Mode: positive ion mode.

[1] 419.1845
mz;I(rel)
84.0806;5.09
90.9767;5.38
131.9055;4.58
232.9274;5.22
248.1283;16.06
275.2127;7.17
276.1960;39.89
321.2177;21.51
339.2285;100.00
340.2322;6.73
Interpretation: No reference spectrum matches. Candidate ion formulas, none certain: C18H31N2O7S+ (70% of fragment height). Under C18H31N2O7S+: fragments: 339.2285 C18H31N2O4+, 321.2177 C18H29N2O3+, 276.1960 C17H26NO2+, 275.2127 C17H27N2O+, 248.1283 C14H18NO3+, 84.0806 C5H10N+. Mass differences fit SO3 to 339.2285. Observed at 150 s.

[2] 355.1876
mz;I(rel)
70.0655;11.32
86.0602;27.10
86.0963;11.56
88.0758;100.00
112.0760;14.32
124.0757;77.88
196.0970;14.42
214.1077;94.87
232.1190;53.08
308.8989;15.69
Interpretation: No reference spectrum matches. Formula: undetermined. Low-mass fragments fit 124.0757 C7H10NO+, 112.0760 C6H10NO+, 88.0758 C4H10NO+, 86.0963 C5H12N+, 86.0602 C4H8NO+, 70.0655 C4H8N+. Observed at 150 s.

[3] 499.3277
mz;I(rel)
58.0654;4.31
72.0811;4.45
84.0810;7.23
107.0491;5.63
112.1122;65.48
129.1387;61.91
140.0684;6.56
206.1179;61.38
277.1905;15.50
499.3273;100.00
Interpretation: [M+H]+ of C28H42N4O4; a weak lead is O=C(CCc1ccccc1O)NCCCNCCCCNCCCNC(=O)CCc1ccccc1O or something close to it. Class: Phenols. Estimated probability 0.51. Observed at 150 s.
Annotated peaks: 58.0654: C3H8N+ | 72.0811: C4H10N+ | 84.0810: C5H10N+ | 107.0491: C7H7O+ | 112.1122: C7H14N+ | 129.1387: C7H17N2+ | 140.0684: C5H8N4O+• | 206.1179: C12H16NO2+ | 277.1905: C16H25N2O2+ | 499.3273: precursor
Structure candidates for C28H42N4O4 [M+H]+, most likely first: O=C(CCc1ccccc1O)NCCCNCCCCNCCCNC(=O)CCc1ccccc1O: 0.17 | NCCCNCCCCN(CCCNC(=O)CCc1ccc(O)cc1)C(=O)CCc1ccc(O)cc1 (in silico): 0.07 | O=C(CCc1ccc(O)cc1)NCCCNCCCCNCCCNC(=O)CCc1ccc(O)cc1: 0.04 | something else: 0.72

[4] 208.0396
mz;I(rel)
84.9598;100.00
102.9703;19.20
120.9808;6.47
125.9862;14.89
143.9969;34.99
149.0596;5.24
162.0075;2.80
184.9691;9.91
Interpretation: Likely calcium adduct ion: CaC7H10N3O2+. Estimated probability 0.80. Observed at 151 s.

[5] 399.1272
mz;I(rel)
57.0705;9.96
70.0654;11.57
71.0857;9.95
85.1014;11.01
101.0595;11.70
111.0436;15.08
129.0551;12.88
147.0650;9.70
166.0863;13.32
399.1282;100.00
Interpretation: [M+Na]+ of C17H20N4O6, probably Riboflavin, Cc1cc2nc3c(=O)[nH]c(=O)nc-3n(CC(O)C(O)C(O)CO)c2cc1C. A better scan would help confirm this. Estimated probability 0.80. Observed at 152 s.
Annotated peaks: 57.0705: C4H9+ | 70.0654: C4H8N+ | 71.0857: C5H11+ | 85.1014: C6H13+ | 101.0595: C5H9O2+ | 111.0436: C6H7O2+ | 129.0551: C6H9O3+ | 166.0863: C9H12NO2+ | 399.1282: precursor
Structure candidates for C17H20N4O6 [M+Na]+, most likely first: Riboflavin, Cc1cc2nc3c(=O)[nH]c(=O)nc-3n(CC(O)C(O)C(O)CO)c2cc1C: 0.80 | something else: 0.20

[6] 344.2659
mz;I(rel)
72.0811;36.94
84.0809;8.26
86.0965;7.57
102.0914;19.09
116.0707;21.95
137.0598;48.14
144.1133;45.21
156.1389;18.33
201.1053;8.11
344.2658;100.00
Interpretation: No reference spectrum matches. Candidate ion formulas, none certain: C16H34N5O3+ (87% of fragment height). Low-mass fragments fit 156.1389 C9H18NO+, 144.1133 C6H14N3O+, 116.0707 C5H10NO2+, 102.0914 C5H12NO+, 86.0965 C5H12N+, 84.0809 C5H10N+, 72.0811 C4H10N+. Possible markers: 86.0965 (leucine or isoleucine immonium), 84.0809 (lysine or pipecolate immonium). Observed at 152 s.

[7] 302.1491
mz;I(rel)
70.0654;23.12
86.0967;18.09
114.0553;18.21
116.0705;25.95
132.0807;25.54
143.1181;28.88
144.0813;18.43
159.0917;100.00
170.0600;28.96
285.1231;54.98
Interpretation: [M+H]+ of C16H19N3O3; probably trp-pro, NC(Cc1c[nH]c2ccccc12)C(=O)N1CCCC1C(=O)O or a near isomer. Estimated probability 0.79. Observed at 152 s.
Annotated peaks: 70.0654: C4H8N+ | 86.0967: C5H12N+ | 114.0553: C5H8NO2+ | 116.0705: C5H10NO2+ | 132.0807: C9H10N+ | 143.1181: C7H15N2O+ | 144.0813: C10H10N+ | 159.0917: C10H11N2+ | 170.0600: C11H8NO+ | 285.1231: C16H17N2O3+ (NH3 lost)
Structure candidates for C16H19N3O3 [M+H]+, most likely first: trp-pro, NC(Cc1c[nH]c2ccccc12)C(=O)N1CCCC1C(=O)O: 0.79 | something else: 0.21

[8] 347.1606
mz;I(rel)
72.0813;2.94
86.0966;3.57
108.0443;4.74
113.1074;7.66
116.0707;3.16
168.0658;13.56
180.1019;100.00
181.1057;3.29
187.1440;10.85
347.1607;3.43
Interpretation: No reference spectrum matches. Candidate ion formulas, none certain: C18H23N2O5+ (88% of fragment height). Low-mass fragments fit 168.0658 C8H10NO3+, 113.1074 C6H13N2+. Observed at 153 s.

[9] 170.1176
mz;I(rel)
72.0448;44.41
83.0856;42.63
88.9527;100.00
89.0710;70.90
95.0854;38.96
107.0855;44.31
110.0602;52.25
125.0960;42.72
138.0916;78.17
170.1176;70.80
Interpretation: Ion formula C9H16NO2+; adduct and structure open. Estimated probability 0.99. Observed at 153 s.
Annotated peaks: 72.0448: C3H6NO+ (C6H10O lost) | 83.0856: C6H11+ (C3H5NO2 lost) | 95.0854: C7H11+ (C2H5NO2 lost) | 107.0855: C8H11+ (CH5NO2 lost) | 110.0602: C6H8NO+ (C3H8O lost) | 125.0960: C8H13O+ (CH3NO lost) | 138.0916: C8H12NO+ (CH4O lost) | 170.1176: precursor

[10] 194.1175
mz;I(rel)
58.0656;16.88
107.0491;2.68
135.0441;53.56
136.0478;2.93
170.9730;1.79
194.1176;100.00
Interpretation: [M]+ of C11H16NO2; best candidate, uncertain: (4-carboxyphenyl)methyl-trimethylazanium, C[N+](C)(C)Cc1ccc(C(=O)O)cc1. Estimated probability 0.57. Observed at 153 s.
Annotated peaks: 58.0656: C3H8N+ | 107.0491: C7H7O+ (C4H9NO lost) | 135.0441: C8H7O2+ (C3H9N lost) | 194.1176: precursor
Structure candidates for C11H16NO2 [M]+, most likely first: (4-carboxyphenyl)methyl-trimethylazanium, C[N+](C)(C)Cc1ccc(C(=O)O)cc1: 0.57 | (3-carboxyphenyl)methyl-trimethylazanium, C[N+](C)(C)Cc1cccc(C(=O)O)c1: 0.06 | something else: 0.37

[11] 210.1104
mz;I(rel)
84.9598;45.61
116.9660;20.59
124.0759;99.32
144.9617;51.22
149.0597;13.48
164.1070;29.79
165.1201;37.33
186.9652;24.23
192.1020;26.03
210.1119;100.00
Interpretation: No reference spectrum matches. Formula: undetermined. Observed at 155 s.

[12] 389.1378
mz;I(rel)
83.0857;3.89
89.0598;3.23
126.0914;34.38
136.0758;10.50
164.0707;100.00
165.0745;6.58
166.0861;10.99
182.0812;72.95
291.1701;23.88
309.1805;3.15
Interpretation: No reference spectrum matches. Candidate ion formulas, none certain: C16H25N2O7S+ (91% of fragment height). Low-mass fragments fit 136.0758 C8H10NO+, 126.0914 C7H12NO+. Observed at 156 s.

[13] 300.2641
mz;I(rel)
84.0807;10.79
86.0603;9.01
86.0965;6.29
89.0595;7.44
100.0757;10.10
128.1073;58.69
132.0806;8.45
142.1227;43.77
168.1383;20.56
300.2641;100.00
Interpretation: Tentative composition C16H34N3O2+. A better scan would help confirm this. Estimated probability 0.90. Observed at 156 s.
Annotated peaks: 84.0807: C5H10N+ | 86.0603: C4H8NO+ | 86.0965: C5H12N+ | 100.0757: C5H10NO+ | 128.1073: C7H14NO+ | 132.0806: C9H10N+ | 142.1227: C8H16NO+ | 168.1383: C10H18NO+ | 300.2641: precursor

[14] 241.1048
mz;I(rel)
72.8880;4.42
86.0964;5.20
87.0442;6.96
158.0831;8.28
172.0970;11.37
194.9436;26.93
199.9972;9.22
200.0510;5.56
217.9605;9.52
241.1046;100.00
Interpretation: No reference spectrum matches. Formula: undetermined. Low-mass fragments fit 172.0970 C8H14NO3+, 87.0442 C4H7O2+, 86.0964 C5H12N+. Possible markers: 86.0964 (leucine or isoleucine immonium). Observed at 157 s.

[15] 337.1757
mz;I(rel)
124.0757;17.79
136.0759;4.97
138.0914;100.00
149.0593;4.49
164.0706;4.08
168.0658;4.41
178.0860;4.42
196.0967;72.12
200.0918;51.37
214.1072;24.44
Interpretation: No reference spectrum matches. Candidate ion formulas, none certain: C17H25N2O5+ (92% of fragment height). The first would be C17H24N2O5 as [M+H]+. Under C17H25N2O5+: fragments: 214.1072 C10H16NO4+, 200.0918 C9H14NO4+, 196.0967 C10H14NO3+, 178.0860 C10H12NO2+, 168.0658 C8H10NO3+, 164.0706 C9H10NO2+, 149.0593 C9H9O2+, 138.0914 C8H12NO+, 136.0759 C8H10NO+, 124.0757 C7H10NO+. Observed at 157 s.

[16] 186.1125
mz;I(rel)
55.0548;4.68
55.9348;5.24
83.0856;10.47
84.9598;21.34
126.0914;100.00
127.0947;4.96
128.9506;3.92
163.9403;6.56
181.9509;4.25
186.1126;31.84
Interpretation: C9H16NO3+; most likely C9H15NO3 as [M+H]+. No structure assigned. A better scan would help confirm this. Estimated probability 0.72. Observed at 158 s.
Annotated peaks: 55.0548: C4H7+ | 83.0856: C6H11+ | 126.0914: C7H12NO+ (C2H4O2 lost) | 186.1126: precursor

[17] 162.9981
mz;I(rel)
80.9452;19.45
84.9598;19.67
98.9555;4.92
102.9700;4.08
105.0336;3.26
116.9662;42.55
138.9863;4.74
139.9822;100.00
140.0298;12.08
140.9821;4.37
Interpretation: Reads as inorganic or metal-containing ion. Estimated probability 0.80. Observed at 158 s.

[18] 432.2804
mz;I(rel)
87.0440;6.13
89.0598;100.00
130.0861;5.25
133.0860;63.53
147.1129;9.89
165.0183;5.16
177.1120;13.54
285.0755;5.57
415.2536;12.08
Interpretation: [M+NH4]+ of C18H38O10, probably Nonaethylene glycol, OCCOCCOCCOCCOCCOCCOCCOCCOCCO. Estimated probability 0.87. Observed at 159 s.
Annotated peaks: 87.0440: C4H7O2+ | 89.0598: C4H9O2+ | 133.0860: C6H13O3+ | 165.0183: C8H5O4+ | 177.1120: C8H17O4+ | 415.2536: C18H39O10+ (NH3 lost)
Structure candidates for C18H38O10 [M+NH4]+, most likely first: Nonaethylene glycol, OCCOCCOCCOCCOCCOCCOCCOCCOCCO: 0.87 | something else: 0.13

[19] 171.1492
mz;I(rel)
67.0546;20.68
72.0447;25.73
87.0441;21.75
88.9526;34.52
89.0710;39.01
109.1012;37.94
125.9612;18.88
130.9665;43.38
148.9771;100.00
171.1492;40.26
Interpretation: Tentative composition C9H19N2O+. Much of the strong signal is not assigned to this ion. Observed at 160 s.

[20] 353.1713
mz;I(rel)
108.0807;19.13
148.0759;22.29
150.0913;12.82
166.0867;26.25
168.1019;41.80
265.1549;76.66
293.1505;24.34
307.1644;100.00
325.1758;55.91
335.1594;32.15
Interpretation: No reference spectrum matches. Candidate ion formulas, none certain: C17H25N2O6+ (92% of fragment height). The first would be C17H24N2O6 as [M+H]+. Under C17H25N2O6+: fragment formulas: 335.1594 C17H23N2O5+, 325.1758 C16H25N2O5+, 307.1644 C16H23N2O4+, 293.1505 C15H21N2O4+, 265.1549 C14H21N2O3+, 168.1019 C9H14NO2+, 166.0867 C9H12NO2+, 150.0913 C9H12NO+, 148.0759 C9H10NO+, 108.0807 C7H10N+. Mass differences fit CO to 325.1758, C2H4O2 to 293.1505, C8H13NO5 to 150.0913. Observed at 162 s.

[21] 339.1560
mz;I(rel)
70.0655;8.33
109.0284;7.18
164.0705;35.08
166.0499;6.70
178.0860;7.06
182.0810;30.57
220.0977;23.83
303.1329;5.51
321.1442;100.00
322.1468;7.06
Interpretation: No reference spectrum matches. Candidate ion formulas, none certain: C16H23N2O6+ (78% of fragment height). Low-mass fragments fit 109.0284 C6H5O2+, 70.0655 C4H8N+. Observed at 163 s.

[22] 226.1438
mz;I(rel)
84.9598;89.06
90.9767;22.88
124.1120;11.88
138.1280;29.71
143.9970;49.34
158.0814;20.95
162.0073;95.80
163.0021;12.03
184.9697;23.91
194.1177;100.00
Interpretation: Tentative composition C12H20NO3+. Much of the strong signal is not assigned to this ion. Observed at 163 s.

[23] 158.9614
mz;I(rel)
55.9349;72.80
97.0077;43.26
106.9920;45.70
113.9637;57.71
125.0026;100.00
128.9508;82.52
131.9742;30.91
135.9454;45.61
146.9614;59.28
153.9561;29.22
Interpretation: Reads as inorganic or metal-containing ion. Estimated probability 0.80. Observed at 164 s.

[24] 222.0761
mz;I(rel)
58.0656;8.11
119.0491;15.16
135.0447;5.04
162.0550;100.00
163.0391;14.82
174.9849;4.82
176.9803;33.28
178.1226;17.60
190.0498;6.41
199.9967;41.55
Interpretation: C11H12NO4+; most likely C11H11NO4 as [M+H]+. No structure assigned. Estimated probability 0.76. Observed at 166 s.
Annotated peaks: 58.0656: C3H8N+ | 119.0491: C8H7O+ | 135.0447: C8H7O2+ (C3H5NO2 lost) | 162.0550: C9H8NO2+ (C2H4O2 lost) | 163.0391: C9H7O3+ (C2H5NO lost) | 190.0498: C10H8NO3+ (CH4O lost)

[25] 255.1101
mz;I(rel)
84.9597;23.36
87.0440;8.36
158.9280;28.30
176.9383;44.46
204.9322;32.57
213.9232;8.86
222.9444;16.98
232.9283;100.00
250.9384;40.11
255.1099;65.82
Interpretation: Ion formula C13H16N2NaO2+; adduct and structure open. This ion alone may not settle the call. Much of the strong signal is not assigned to this ion. Observed at 167 s.

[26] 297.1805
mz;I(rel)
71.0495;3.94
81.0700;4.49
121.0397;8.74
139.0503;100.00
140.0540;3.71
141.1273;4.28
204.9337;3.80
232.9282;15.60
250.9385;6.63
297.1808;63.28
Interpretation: Reads as inorganic or metal-containing ion. A better scan would help confirm this. Estimated probability 0.78. Observed at 167 s.

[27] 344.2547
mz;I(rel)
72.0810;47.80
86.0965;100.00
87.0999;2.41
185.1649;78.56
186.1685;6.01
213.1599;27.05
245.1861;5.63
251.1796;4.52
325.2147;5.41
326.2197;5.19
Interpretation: [M+H]+ of C17H33N3O4; a weak lead is Val-Leu-Ile, CCC(C)C(NC(=O)C(CC(C)C)NC(=O)C(N)C(C)C)C(=O)O or something close to it. Estimated probability 0.52. Observed at 167 s.
Annotated peaks: 72.0810: C4H10N+ | 86.0965: C5H12N+ | 185.1649: C10H21N2O+ | 213.1599: C11H21N2O2+ | 245.1861: C12H25N2O3+ (C5H9NO lost)
Structure candidates for C17H33N3O4 [M+H]+, most likely first: Val-Ile-Ile, CCC(C)C(NC(=O)C(NC(=O)C(N)C(C)C)C(C)CC)C(=O)O: 0.06 | Val-Ile-Leu, CCC(C)C(NC(=O)C(N)C(C)C)C(=O)NC(CC(C)C)C(=O)O: 0.04 | Val-Leu-Ile, CCC(C)C(NC(=O)C(CC(C)C)NC(=O)C(N)C(C)C)C(=O)O: 0.03 | something else: 0.87

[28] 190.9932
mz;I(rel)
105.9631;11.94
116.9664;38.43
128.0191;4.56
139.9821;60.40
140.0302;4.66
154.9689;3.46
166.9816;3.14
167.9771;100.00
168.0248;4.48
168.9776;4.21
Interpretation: Reads as inorganic or metal-containing ion. Estimated probability 0.80. Observed at 167 s.

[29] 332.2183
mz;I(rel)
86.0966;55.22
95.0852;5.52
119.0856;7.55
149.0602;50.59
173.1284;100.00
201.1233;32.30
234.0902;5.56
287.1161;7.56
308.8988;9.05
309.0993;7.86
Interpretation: C15H30N3O5+; most likely C15H29N3O5 as [M+H]+. No structure assigned. Estimated probability 0.71. Observed at 168 s.
Annotated peaks: 86.0966: C5H12N+ | 95.0852: C7H11+ | 119.0856: C9H11+ | 149.0602: C9H9O2+ | 173.1284: C8H17N2O2+ | 201.1233: C9H17N2O3+
Structure candidates for C15H29N3O5 [M+H]+, most likely first: Ser-Leu-Leu, CC(C)CC(NC(=O)C(CC(C)C)NC(=O)C(N)CO)C(=O)O: 0.19 | Ser-Ile-Leu, CCC(C)C(NC(=O)C(N)CO)C(=O)NC(CC(C)C)C(=O)O: 0.13 | Ser-Ile-Ile, CCC(C)C(NC(=O)C(NC(=O)C(N)CO)C(C)CC)C(=O)O: 0.10 | Leu-Ser-Ile, CCC(C)C(NC(=O)C(CO)NC(=O)C(N)CC(C)C)C(=O)O: 0.06 | Thr-Val-Leu, CC(C)CC(NC(=O)C(NC(=O)C(N)C(C)O)C(C)C)C(=O)O: 0.05 | something else: 0.47

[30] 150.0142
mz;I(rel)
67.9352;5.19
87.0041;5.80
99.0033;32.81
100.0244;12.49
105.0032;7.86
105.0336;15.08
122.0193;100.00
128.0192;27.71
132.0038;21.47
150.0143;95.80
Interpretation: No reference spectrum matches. Formula: undetermined. Mass differences fit H2O to 132.0038, CO to 122.0193. Observed at 168 s.

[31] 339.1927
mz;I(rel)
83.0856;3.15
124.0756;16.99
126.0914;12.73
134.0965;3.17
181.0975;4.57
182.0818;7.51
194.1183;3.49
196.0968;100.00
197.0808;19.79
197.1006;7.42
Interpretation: Ion formula C20H28NaO3+; adduct and structure open. This ion alone may not settle the call. Much of the strong signal is not assigned to this ion. Observed at 169 s.

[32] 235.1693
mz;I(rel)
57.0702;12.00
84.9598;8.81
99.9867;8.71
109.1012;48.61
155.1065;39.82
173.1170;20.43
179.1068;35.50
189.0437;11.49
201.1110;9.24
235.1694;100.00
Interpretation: C15H23O2+; most likely C15H22O2 as [M+H]+. No structure assigned. Estimated probability 0.76. Observed at 170 s.
Annotated peaks: 57.0702: C4H9+ | 109.1012: C8H13+ | 155.1065: C9H15O2+ (C6H8 lost) | 179.1068: C11H15O2+ (C4H8 lost) | 235.1694: precursor
Structure candidates for C15H22O2 [M+H]+, most likely first: 3,5-Ditert-butyl-4-hydroxybenzaldehyde, CC(C)(C)c1cc(C=O)cc(C(C)(C)C)c1O: 0.09 | 3,4,5-trimethyl-2-(4-methylphenoxy)oxane, Cc1ccc(OC2OCC(C)C(C)C2C)cc1: 0.03 | something else: 0.88

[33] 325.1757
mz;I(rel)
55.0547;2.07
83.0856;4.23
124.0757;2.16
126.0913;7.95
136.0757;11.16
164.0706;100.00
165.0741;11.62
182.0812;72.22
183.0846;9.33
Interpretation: Tentative composition C16H25N2O5+. The call may need more than this one scan. Estimated probability 0.72. Observed at 170 s.
Annotated peaks: 83.0856: C6H11+ | 126.0913: C7H12NO+ | 136.0757: C8H10NO+ | 164.0706: C9H10NO2+ | 182.0812: C9H12NO3+

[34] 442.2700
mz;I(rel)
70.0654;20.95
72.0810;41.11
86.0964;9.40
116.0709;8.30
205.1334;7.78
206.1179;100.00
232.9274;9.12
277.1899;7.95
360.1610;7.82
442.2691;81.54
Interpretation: C25H36N3O4+; most likely C25H35N3O4 as [M+H]+. No structure assigned. Estimated probability 0.80. Observed at 171 s.
Annotated peaks: 70.0654: C4H8N+ | 72.0810: C4H10N+ | 86.0964: C5H12N+ | 116.0709: C5H10NO2+ | 205.1334: C12H17N2O+ | 206.1179: C12H16NO2+ | 277.1899: C16H25N2O2+ | 442.2691: precursor
Structure candidates for C25H35N3O4 [M+H]+, most likely first: NCCCCN(CCCNC(=O)CCc1ccc(O)cc1)C(=O)CCc1ccc(O)cc1 (in silico): 0.09 | O=C(CCc1ccc(O)cc1)NCCCCNCCCNC(=O)CCc1ccc(O)cc1 (in silico): 0.05 | something else: 0.86

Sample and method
Organism or sample type: Mus musculus
MS platform: Q Exactive
Preparation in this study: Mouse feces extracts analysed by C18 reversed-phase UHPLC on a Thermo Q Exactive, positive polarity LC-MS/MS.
Material: feces
Medium: low-fat diet
Genotype: wild type
Title: SEED - Fpr1
